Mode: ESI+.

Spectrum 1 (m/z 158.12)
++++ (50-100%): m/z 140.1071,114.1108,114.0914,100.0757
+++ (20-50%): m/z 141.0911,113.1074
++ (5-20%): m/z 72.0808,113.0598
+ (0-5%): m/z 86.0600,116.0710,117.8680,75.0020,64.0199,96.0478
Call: No confident formula. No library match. Observed at 7.4 min.

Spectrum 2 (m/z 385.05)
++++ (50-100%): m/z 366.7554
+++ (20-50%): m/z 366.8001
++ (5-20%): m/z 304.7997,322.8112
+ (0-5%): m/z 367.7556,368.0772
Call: Reads as inorganic or metal-containing ion. Observed at 6.2 min.

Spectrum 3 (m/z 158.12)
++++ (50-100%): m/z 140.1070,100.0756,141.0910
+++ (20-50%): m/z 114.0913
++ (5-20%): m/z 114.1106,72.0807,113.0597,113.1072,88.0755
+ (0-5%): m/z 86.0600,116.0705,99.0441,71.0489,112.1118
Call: No confident formula. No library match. Observed at 6.2 min.

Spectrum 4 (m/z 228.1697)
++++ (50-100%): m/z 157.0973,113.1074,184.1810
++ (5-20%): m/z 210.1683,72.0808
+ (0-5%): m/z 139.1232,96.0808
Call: Low-mass fragments fit 113.1074 C6H13N2+, 72.0808 C4H10N+. No confident formula. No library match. Observed at 6.6 min.

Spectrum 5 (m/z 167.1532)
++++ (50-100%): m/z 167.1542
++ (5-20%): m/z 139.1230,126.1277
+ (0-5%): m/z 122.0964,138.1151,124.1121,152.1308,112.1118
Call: Low-mass fragments fit 139.1230 C8H15N2+, 126.1277 C8H16N+, 124.1121 C8H14N+, 122.0964 C8H12N+. No confident formula. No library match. Observed at 5.9 min.

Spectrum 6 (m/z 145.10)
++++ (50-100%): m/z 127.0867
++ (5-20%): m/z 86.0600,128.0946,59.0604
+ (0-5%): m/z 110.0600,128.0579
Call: No confident formula. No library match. Observed at 7.0 min.

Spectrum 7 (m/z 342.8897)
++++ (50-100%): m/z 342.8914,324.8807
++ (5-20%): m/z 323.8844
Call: Reads as inorganic or metal-containing ion. Observed at 7.6 min.

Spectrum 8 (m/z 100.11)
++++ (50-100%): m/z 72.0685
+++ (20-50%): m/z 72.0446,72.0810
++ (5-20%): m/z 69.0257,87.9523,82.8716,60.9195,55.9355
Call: No confident formula. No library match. Observed at 5.4 min.

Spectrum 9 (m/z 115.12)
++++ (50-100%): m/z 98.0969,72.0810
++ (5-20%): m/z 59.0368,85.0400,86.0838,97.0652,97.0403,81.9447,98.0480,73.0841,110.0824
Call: No confident formula. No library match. Observed at 5.4 min.

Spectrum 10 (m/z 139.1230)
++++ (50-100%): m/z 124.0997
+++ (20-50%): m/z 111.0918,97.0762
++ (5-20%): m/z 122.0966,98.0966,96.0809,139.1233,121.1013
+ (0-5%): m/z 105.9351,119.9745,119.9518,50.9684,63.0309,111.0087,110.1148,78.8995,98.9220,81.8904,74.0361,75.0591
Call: Low-mass fragments fit 122.0966 C8H12N+, 111.0918 C6H11N2+, 98.0966 C6H12N+, 97.0762 C5H9N2+, 96.0809 C6H10N+. No confident formula. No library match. Observed at 5.5 min.

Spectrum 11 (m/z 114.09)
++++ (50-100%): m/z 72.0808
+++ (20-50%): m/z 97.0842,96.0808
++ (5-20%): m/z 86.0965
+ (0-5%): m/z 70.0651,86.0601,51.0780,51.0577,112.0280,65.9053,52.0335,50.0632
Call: Low-mass fragments fit 96.0808 C6H10N+, 86.0965 C5H12N+, 72.0808 C4H10N+. No confident formula. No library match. Observed at 7.4 min.

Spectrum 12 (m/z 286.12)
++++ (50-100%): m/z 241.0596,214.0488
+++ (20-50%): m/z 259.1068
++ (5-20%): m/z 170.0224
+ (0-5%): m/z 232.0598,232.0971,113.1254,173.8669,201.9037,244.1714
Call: No confident formula. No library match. Observed at 7.5 min.

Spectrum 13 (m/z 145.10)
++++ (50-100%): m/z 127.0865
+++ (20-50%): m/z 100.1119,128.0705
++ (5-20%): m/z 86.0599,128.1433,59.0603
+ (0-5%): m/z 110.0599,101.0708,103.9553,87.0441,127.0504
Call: No confident formula. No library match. Observed at 5.5 min.

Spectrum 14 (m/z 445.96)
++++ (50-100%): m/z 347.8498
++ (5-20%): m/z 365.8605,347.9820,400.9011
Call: Reads as inorganic or metal-containing ion. Observed at 6.4 min.

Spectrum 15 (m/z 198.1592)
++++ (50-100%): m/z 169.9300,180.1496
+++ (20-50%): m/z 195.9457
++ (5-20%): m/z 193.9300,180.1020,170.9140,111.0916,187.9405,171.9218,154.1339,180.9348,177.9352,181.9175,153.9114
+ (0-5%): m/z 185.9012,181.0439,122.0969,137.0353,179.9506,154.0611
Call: Low-mass fragments fit 111.0916 C6H11N2+. No confident formula. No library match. Observed at 6.1 min.

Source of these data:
Source given for the study: environmental samples
Mass spectrometer: LTQ Orbitrap Velos Pro
Preparation in this study: Filtered stream water, nano-HPLC on in-house C18 column (ACN/water/formic acid gradient), LTQ Orbitrap Velos Pro, positive ESI, data-dependent top 5 CID MS2.
Run details: treatment: DBNPA biocide; microcosm type: abiotic; material: stream water; setting: West Elk stream; health: hydraulic fracturing unimpacted; time: day 14
Study: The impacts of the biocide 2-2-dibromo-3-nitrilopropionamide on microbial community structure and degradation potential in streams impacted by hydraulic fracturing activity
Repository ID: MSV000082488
